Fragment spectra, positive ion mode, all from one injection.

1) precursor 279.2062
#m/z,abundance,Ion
219.1738,100,C15H23O+ (loss of CH4N2O)
149.0230,66,
220.1772,19,
57.0706,9,C4H9+
95.0859,7,C7H11+ (loss of C9H16N2O2)
81.0703,7,C6H9+ (loss of C10H18N2O2)
150.0266,6,
109.1013,5,C8H13+ (loss of C8H14N2O2)
83.0860,5,C6H11+ (loss of C10H16N2O2)
69.0704,4,C5H9+
67.0548,4,
249.0904,4,
93.0703,3,
163.1116,3,
71.0861,3,
107.0858,3,
97.1016,3,
58.0659,3,
121.1010,3,
195.0916,3,
55.0550,2,
135.1167,2,
263.2362,2,
123.1168,2,
119.0855,2,
245.2257,2,
149.1320,2,
72.0448,2,
Result: Tentative composition C16H27N2O2+. It comes off at 62.4 min.
Structure candidates for C16H26N2O2 [M+H]+, most likely first: 13% (3,5-ditert-butyl-4-hydroxyphenyl)methylurea, CC(C)(C)c1cc(CNC(N)=O)cc(C(C)(C)C)c1O; 9% CN(Cc1cc(C(C)(C)C)c(O)c(C(C)(C)C)c1)N=O (in silico); 78% not listed

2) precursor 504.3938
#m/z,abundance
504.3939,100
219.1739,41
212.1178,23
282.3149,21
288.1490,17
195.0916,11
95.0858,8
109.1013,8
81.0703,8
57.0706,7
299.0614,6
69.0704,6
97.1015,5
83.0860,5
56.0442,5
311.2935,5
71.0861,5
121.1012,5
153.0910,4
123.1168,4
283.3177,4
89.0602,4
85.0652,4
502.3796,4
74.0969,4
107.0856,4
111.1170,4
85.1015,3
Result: Small ions: 123.1168 C9H15+, 121.1012 C9H13+, 111.1170 C8H15+, 109.1013 C8H13+, 107.0856 C8H11+, 97.1015 C7H13+, 95.0858 C7H11+, 89.0602 C4H9O2+, 85.1015 C6H13+, 85.0652 C5H9O+, 83.0860 C6H11+, 81.0703 C6H9+, 74.0969 C4H12N+, 69.0704 C5H9+. It comes off at 62.5 min.

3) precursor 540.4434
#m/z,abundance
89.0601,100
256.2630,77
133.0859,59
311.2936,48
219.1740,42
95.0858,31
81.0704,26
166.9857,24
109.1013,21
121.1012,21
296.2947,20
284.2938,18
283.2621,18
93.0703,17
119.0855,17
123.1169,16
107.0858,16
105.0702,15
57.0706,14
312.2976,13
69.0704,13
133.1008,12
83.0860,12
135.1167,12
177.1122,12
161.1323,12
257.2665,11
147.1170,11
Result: Small ions: 161.1323 C12H17+, 147.1170 C11H15+, 135.1167 C10H15+, 133.0859 C6H13O3+, 123.1169 C9H15+, 121.1012 C9H13+, 119.0855 C9H11+, 109.1013 C8H13+, 107.0858 C8H11+, 105.0702 C8H9+, 95.0858 C7H11+, 93.0703 C7H9+, 89.0601 C4H9O2+, 83.0860 C6H11+, 81.0704 C6H9+, 69.0704 C5H9+. It comes off at 62.5 min.

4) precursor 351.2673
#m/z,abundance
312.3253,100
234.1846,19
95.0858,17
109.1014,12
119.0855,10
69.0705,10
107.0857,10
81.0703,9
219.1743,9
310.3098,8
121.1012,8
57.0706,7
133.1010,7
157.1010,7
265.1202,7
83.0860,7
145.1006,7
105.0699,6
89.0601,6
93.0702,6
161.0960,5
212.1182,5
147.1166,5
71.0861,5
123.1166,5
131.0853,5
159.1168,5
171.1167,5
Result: Small ions: 161.0960 C11H13O+, 157.1010 C12H13+, 147.1166 C11H15+, 133.1010 C10H13+, 121.1012 C9H13+, 119.0855 C9H11+, 109.1014 C8H13+, 107.0857 C8H11+, 105.0699 C8H9+, 95.0858 C7H11+, 93.0702 C7H9+, 89.0601 C4H9O2+, 83.0860 C6H11+, 81.0703 C6H9+, 71.0861 C5H11+. It comes off at 62.5 min.

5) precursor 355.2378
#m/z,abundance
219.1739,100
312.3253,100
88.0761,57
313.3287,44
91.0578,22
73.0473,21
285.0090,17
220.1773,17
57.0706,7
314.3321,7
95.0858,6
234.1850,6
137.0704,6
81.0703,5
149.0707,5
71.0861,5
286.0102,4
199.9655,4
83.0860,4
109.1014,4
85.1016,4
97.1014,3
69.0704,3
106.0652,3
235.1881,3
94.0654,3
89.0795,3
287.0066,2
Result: Tentatively 1-[(3,5-ditert-butyl-4-hydroxyphenyl)methyl]-3-phenylurea, CC(C)(C)c1cc(CNC(=O)Nc2ccccc2)cc(C(C)(C)C)c1O or a related isomer (C22H30N2O2, [M+H]+). Some main peaks are unassigned, so the spectrum may be mixed. It comes off at 62.5 min.

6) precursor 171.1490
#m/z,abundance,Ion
171.1488,100,precursor
89.0713,74,C3H9N2O+ (loss of C6H10)
72.0449,43,C3H6NO+ (loss of C6H13N)
130.1590,26,
83.0860,12,C6H11+ (loss of C3H8N2O)
92.0498,8,C6H6N+ (loss of C3H13NO)
69.0704,7,C5H9+ (loss of C4H10N2O)
57.0705,6,C4H9+ (loss of C5H10N2O)
93.0576,6,
109.1010,6,C8H13+ (loss of CH6N2O)
55.0550,5,C4H7+ (loss of C5H12N2O)
135.1166,5,
153.1265,4,
143.0851,4,
67.0547,3,C5H7+ (loss of C4H12N2O)
155.0849,3,
169.1008,3,
156.0927,3,
97.0649,3,
107.0854,3,
131.0845,3,
114.0912,3,
128.1068,2,
130.1225,2,
81.0703,2,
90.0747,2,
131.1620,2,
111.0805,2,
Result: Tentatively 3-Cyclohexyl-1,1-dimethylurea, CN(C)C(=O)NC1CCCCC1 (C9H18N2O, [M+H]+). It comes off at 62.5 min.
Structure candidates for C9H18N2O [M+H]+, most likely first: 51% 3-Cyclohexyl-1,1-dimethylurea, CN(C)C(=O)NC1CCCCC1; 49% not listed

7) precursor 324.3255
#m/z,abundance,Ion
284.2942,100,C18H38NO+ (loss of C3H4)
69.0704,62,C5H9+
88.0219,48,
324.3253,36,precursor
83.0859,12,C6H11+
57.0706,11,C4H9+
95.0858,11,C7H11+
97.1015,11,C7H13+
81.0703,11,C6H9+
285.2972,11,
109.1013,7,C8H13+
322.3177,6,
62.0607,6,C2H8NO+
119.9936,6,
67.0548,5,C5H7+
70.0738,5,
84.0892,5,
71.0861,5,C5H11+
96.0891,5,
300.0613,5,
55.0549,5,C4H7+
98.1048,5,
111.1170,4,C8H15+
123.1168,4,C9H15+
301.0590,4,
121.1012,4,
82.0736,4,
110.1047,4,
Result: Tentative composition C21H42NO+. It comes off at 62.5 min.

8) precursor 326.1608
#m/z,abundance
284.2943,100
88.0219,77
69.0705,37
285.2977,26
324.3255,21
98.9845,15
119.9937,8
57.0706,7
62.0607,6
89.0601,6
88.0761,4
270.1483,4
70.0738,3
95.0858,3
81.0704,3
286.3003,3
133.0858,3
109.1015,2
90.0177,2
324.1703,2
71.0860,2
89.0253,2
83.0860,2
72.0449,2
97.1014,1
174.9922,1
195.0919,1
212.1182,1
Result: Likely formula C17H27NOS2 ([M+H]+, ion C17H28NOS2+). Some main peaks are unassigned, so the spectrum may be mixed. It comes off at 62.5 min.

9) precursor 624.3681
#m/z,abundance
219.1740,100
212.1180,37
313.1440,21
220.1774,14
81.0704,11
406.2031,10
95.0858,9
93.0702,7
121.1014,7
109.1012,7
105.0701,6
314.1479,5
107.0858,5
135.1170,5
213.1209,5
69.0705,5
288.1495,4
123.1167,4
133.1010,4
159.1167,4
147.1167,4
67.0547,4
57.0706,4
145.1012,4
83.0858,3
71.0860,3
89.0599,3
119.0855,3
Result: Small ions: 135.1170 C10H15+, 121.1014 C9H13+, 109.1012 C8H13+, 107.0858 C8H11+, 105.0701 C8H9+, 95.0858 C7H11+, 93.0702 C7H9+, 81.0704 C6H9+. It comes off at 62.5 min.

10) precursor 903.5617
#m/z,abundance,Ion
538.2559,100,C29H36N3O7+
565.2437,65,C33H33N4O5+
537.2488,58,C32H33N4O4+
503.2435,47,
539.2596,28,
521.2538,26,
625.2646,25,C35H37N4O7+
607.2542,23,C35H35N4O6+
566.2479,23,
504.2465,17,
581.2744,15,
547.2333,12,C33H31N4O4+
626.2684,11,
522.2594,10,
606.2449,8,
493.2635,7,C36H33N2+
608.2579,7,
69.0705,7,C5H9+
494.2656,6,C28H36N3O5+
582.2786,5,
548.2388,5,
466.2336,5,C26H32N3O5+
477.2701,5,C24H37N4O6+
531.2393,5,
563.2648,4,C34H35N4O4+
465.2277,4,
520.2484,4,C34H34NO4+
579.2625,4,
Result: Tentatively C=Cc1c(C)c2cc3nc(c4c5nc(cc6[nH]c(cc1[nH]2)c(C)c6CC)C(C)=C5C(=O)OC4(O)C(=O)OC)C(CCC(=O)OCC=C(C)CCCC(C)CCCC(C)CCCC(C)C)C3C or a related isomer (C55H74N4O7, [M+H]+). Likely class: Tetrapyrroles and derivatives. It comes off at 62.5 min.
Structure candidates for C55H74N4O7 [M+H]+, most likely first: 60% C=Cc1c(C)c2cc3nc(c4c5nc(cc6[nH]c(cc1[nH]2)c(C)c6CC)C(C)=C5C(=O)OC4(O)C(=O)OC)C(CCC(=O)OCC=C(C)CCCC(C)CCCC(C)CCCC(C)C)C3C; 40% not listed

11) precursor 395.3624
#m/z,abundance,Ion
377.3518,100,
89.0601,95,
95.0859,72,C7H11+
109.1013,70,C8H13+
69.0705,59,C5H9+
81.0704,58,C6H9+
133.0858,51,
360.3249,43,
83.0860,42,C6H11+
97.1015,41,C7H13+
123.1168,40,C9H15+
57.0706,35,C4H9+
195.1223,33,
121.1012,31,C9H13+
71.0861,31,C5H11+
395.3677,30,precursor
135.1168,30,C10H15+
236.2000,27,
253.2269,26,C15H29N2O+ (loss of C9H18O)
378.3575,26,
111.1171,24,C8H15+
361.3066,24,
191.1426,24,C13H19O+
149.1322,22,C11H17+
107.0857,22,C8H11+
137.1323,20,C10H17+
67.0548,18,C5H7+
177.0909,18,C11H13O2+
Result: Tentative composition C24H47N2O2+. It comes off at 62.5 min.

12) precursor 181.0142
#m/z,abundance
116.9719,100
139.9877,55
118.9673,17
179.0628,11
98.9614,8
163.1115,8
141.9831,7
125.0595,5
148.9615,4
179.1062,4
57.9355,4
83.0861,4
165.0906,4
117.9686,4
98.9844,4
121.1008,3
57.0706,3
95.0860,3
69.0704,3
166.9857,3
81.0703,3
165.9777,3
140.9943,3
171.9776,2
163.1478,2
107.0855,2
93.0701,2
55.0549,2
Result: Reads as inorganic or metal-containing ion. It comes off at 62.5 min.

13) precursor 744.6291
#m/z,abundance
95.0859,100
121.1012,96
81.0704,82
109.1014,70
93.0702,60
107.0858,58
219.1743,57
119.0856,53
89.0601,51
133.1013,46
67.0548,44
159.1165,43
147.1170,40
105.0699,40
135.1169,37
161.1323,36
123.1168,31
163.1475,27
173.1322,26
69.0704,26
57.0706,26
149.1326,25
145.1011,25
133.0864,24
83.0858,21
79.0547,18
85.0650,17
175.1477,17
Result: Small ions: 173.1322 C13H17+, 161.1323 C12H17+, 149.1326 C11H17+, 147.1170 C11H15+, 145.1011 C11H13+, 135.1169 C10H15+, 133.1013 C10H13+, 133.0864 C6H13O3+, 123.1168 C9H15+, 121.1012 C9H13+, 119.0856 C9H11+, 109.1014 C8H13+, 107.0858 C8H11+, 105.0699 C8H9+, 95.0859 C7H11+, 93.0702 C7H9+, 89.0601 C4H9O2+, 85.0650 C5H9O+, 83.0858 C6H11+, 81.0704 C6H9+, 79.0547 C6H7+, 69.0704 C5H9+, 67.0548 C5H7+. It comes off at 62.5 min.

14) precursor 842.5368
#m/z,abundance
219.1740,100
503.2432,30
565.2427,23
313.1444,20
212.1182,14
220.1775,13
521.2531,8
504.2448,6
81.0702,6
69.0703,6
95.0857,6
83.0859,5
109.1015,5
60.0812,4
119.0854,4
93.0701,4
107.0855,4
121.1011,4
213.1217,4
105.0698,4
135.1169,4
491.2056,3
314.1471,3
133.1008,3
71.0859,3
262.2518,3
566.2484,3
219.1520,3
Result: Small ions: 95.0857 C7H11+, 83.0859 C6H11+, 81.0702 C6H9+, 69.0703 C5H9+. It comes off at 62.6 min.

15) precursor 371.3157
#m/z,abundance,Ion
129.0545,100,C6H9O3+
111.0442,72,C6H7O2+
101.0599,45,C5H9O2+
57.0706,30,C4H9+
147.0649,29,C6H11O4+
71.0861,28,C5H11+
316.0816,16,
73.0473,13,
91.0578,13,
285.0090,10,
314.1870,9,
130.0578,8,
89.0601,6,
55.0549,6,C4H7+
83.0495,5,C5H7O+
112.0476,5,
317.0858,3,
95.0858,3,
315.1898,3,
355.2254,2,
119.9937,2,
286.0098,2,
260.0191,2,
299.1617,2,
102.0632,2,
109.1014,2,
81.0705,2,
88.0218,2,
Result: Tentatively Di(2-ethylhexyl) adipate, CCCCC(CC)COC(=O)CCCCC(=O)OCC(CC)CCCC (C22H42O4, [M+H]+). Likely class: Fatty Acyls. It comes off at 62.6 min.
Structure candidates for C22H42O4 [M+H]+, most likely first: 67% Di(2-ethylhexyl) adipate, CCCCC(CC)COC(=O)CCCCC(=O)OCC(CC)CCCC; 33% not listed

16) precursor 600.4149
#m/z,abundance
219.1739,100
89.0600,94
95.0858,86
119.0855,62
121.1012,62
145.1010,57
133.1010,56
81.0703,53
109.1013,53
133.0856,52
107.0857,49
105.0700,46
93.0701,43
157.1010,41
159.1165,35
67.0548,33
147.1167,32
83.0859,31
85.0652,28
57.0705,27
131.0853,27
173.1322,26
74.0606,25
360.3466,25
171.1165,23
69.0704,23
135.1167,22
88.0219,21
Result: Small ions: 173.1322 C13H17+, 171.1165 C13H15+, 159.1165 C12H15+, 157.1010 C12H13+, 147.1167 C11H15+, 145.1010 C11H13+, 135.1167 C10H15+, 133.1010 C10H13+, 133.0856 C6H13O3+, 131.0853 C10H11+, 121.1012 C9H13+, 119.0855 C9H11+, 109.1013 C8H13+, 107.0857 C8H11+, 105.0700 C8H9+, 95.0858 C7H11+, 93.0701 C7H9+, 89.0600 C4H9O2+, 85.0652 C5H9O+, 83.0859 C6H11+, 81.0703 C6H9+, 74.0606 C3H8NO+, 69.0704 C5H9+, 67.0548 C5H7+. Formula candidates: C29H64NO7P2+ (score 0.11, explains 96%). It comes off at 62.6 min.

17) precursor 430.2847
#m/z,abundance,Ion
219.1739,100,C15H23O+
212.1178,66,C13H14N3+
220.1773,17,
213.1211,9,
430.2842,4,precursor
94.0655,1,
119.0603,1,
Result: Tentative composition C28H36N3O+. It comes off at 62.6 min.
Structure candidates for C28H35N3O [M+H]+, most likely first: 13% CC(C)(C)c1cc(CNC(=Nc2ccccc2)Nc2ccccc2)cc(C(C)(C)C)c1O (in silico); 87% not listed

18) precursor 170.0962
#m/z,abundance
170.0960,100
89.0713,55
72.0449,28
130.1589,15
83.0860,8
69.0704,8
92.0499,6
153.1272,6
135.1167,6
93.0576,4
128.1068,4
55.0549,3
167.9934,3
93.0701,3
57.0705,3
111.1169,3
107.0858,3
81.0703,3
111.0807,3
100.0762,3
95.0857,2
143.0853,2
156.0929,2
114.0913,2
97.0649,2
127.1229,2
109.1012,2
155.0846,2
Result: Composition C12H12N+; not identified further. It comes off at 62.6 min.

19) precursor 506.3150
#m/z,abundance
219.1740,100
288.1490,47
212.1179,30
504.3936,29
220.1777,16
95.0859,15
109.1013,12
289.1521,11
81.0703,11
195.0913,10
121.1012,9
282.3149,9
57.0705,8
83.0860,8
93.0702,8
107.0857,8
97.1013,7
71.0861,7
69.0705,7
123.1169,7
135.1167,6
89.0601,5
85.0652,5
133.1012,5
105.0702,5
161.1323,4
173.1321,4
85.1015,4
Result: Small ions: 135.1167 C10H15+, 133.1012 C10H13+, 123.1169 C9H15+, 121.1012 C9H13+, 109.1013 C8H13+, 107.0857 C8H11+, 97.1013 C7H13+, 95.0859 C7H11+, 93.0702 C7H9+, 89.0601 C4H9O2+, 85.0652 C5H9O+, 83.0860 C6H11+, 81.0703 C6H9+, 71.0861 C5H11+. It comes off at 62.6 min.

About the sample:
Sample origin: Nelumbo nucifera
Instrument: Q Exactive
Study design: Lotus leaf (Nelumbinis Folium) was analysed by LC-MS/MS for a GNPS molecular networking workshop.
Material: leaf
Method: Q Exactive
Dataset: Workshop molecular network
Tags: Lotus leaf (Nelumbinis Folium), GNPS
